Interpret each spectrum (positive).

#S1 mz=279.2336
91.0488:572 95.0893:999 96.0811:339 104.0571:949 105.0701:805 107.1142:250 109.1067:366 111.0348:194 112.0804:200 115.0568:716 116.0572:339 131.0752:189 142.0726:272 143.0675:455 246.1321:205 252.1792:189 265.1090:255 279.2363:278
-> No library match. No confident formula. It comes off at 22.6 min.

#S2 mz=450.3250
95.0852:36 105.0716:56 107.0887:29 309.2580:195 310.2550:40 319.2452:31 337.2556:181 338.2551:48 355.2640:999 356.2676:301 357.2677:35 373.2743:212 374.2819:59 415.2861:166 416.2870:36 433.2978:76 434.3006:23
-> Likely formula C26H40O5 ([M+NH4]+, ion C26H44NO5+). Likely class: Steroids and steroid derivatives. (p = 0.77). It comes off at 22.9 min.
Structure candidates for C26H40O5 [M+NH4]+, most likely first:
  CC(=O)OC1CCC2(C)C(CCC3C2CC(=O)C2(C)C(C(C)CCC(=O)O)CCC32)C1 20%
  none of these 80%
Fragment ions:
  433.2978 C26H41O5+
  415.2861 C26H39O4+
  373.2743 C24H37O3+
  355.2640 C24H35O2+
  337.2556 C24H33O+
  309.2580 C23H33+
  105.0716 C8H9+

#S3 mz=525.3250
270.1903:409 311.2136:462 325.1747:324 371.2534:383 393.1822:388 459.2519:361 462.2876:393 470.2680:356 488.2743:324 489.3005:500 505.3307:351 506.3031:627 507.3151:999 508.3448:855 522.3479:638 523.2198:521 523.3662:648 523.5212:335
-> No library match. No confident formula. Losses from the precursor: H2O to 507.3151, 2 H2O to 489.3005. It comes off at 22.8 min.

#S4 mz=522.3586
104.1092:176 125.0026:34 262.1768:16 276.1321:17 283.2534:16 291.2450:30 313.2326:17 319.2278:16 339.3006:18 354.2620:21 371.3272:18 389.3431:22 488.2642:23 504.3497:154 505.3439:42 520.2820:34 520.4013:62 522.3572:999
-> The ion is C26H53NO7P+. It comes off at 23.2 min.

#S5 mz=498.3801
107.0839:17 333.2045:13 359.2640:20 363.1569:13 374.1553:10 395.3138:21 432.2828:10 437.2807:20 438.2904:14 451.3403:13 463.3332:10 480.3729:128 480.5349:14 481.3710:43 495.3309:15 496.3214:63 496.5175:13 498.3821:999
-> Best ion formula, uncertain: C28H52NO6+. (p = 0.61). It comes off at 22.7 min.
Fragment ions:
  498.3821 C28H52NO6+ (precursor)
  480.3729 C28H50NO5+
  451.3403 C27H47O5+
  395.3138 C24H43O4+
  107.0839 C8H11+

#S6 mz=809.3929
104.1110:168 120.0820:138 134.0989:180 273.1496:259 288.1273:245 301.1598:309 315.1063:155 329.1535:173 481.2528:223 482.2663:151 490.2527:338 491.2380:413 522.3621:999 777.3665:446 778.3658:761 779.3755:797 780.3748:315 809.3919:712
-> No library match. No confident formula. Losses from the precursor: CH2O to 779.3755, CH4O to 777.3665. It comes off at 23.2 min.

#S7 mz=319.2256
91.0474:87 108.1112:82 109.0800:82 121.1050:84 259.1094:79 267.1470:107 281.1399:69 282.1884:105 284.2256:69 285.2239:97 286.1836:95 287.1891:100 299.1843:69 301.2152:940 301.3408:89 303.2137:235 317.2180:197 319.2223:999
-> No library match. Formula candidates: C20H31O3+ (score 0.23, explains 19%); C15H31N2O5+ (score 0.17, explains 19%). Losses from the precursor: H2O to 301.2152. It comes off at 22.8 min.

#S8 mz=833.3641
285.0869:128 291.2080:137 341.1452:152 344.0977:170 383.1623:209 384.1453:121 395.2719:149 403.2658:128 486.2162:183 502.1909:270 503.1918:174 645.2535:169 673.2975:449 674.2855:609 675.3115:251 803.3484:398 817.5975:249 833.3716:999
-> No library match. No confident formula. Losses from the precursor: CH2O to 803.3484. It comes off at 22.9 min.

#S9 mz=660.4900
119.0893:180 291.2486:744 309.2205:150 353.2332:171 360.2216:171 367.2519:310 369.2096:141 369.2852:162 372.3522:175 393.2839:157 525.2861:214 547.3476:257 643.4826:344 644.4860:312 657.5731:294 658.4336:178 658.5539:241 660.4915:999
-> Best ion formula, uncertain: C32H70NO12+. A better scan would help confirm this. It comes off at 23.3 min.

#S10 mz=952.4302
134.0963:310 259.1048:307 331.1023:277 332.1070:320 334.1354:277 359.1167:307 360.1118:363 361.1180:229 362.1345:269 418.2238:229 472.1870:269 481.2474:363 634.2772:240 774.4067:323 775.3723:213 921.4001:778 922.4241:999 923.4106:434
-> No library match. No confident formula. Losses from the precursor: CH2O to 922.4241. It comes off at 22.8 min.

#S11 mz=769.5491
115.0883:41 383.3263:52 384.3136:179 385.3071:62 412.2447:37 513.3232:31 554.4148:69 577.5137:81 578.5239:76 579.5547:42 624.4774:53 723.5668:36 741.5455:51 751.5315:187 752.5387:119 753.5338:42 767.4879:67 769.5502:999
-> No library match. No confident formula. Losses from the precursor: H2O to 751.5315. By mass alone: 115.0883 C5H11N2O+. It comes off at 23.1 min.

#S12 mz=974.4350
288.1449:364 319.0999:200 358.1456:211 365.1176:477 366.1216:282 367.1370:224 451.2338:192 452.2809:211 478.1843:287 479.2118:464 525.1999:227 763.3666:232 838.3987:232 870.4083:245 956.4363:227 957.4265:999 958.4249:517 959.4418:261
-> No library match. No confident formula. It comes off at 23.0 min.

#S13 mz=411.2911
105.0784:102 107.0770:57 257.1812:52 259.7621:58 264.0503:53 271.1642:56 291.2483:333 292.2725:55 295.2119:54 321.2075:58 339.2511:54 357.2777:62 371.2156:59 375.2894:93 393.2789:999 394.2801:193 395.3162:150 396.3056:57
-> Best ion formula, uncertain: C27H39O3+. (p = 0.56). It comes off at 23.2 min.
Fragment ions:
  393.2789 C27H37O2+
  357.2777 C24H37O2+

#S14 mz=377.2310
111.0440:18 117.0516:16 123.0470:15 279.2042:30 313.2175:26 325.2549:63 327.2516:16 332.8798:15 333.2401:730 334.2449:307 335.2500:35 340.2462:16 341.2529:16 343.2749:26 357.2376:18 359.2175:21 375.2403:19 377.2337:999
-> Best ion formula, uncertain: C20H34NaO5+. (p = 0.59). It comes off at 23.0 min.
Fragment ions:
  377.2337 C20H34NaO5+ (precursor)
  333.2401 C19H34NaO3+

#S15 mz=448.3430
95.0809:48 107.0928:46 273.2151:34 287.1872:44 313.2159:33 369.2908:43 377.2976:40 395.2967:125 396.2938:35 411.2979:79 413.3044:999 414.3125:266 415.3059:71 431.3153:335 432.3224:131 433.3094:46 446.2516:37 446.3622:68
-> Best ion formula, uncertain: C27H46NO4+. (p = 0.86). It comes off at 23.3 min.
Fragment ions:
  431.3153 C27H43O4+
  413.3044 C27H41O3+
  395.2967 C27H39O2+

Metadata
Sample origin: Micromonospora aurantiaca
Mass spectrometer: micrOTOF-Q II
Preparation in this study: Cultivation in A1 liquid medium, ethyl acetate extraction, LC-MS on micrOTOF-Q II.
Medium: A1 liquid medium
Material: culture extract
Extract: ethyl acetate
Study: Dataset Creation from GNPS Molcular Networking - LOTE03
MassIVE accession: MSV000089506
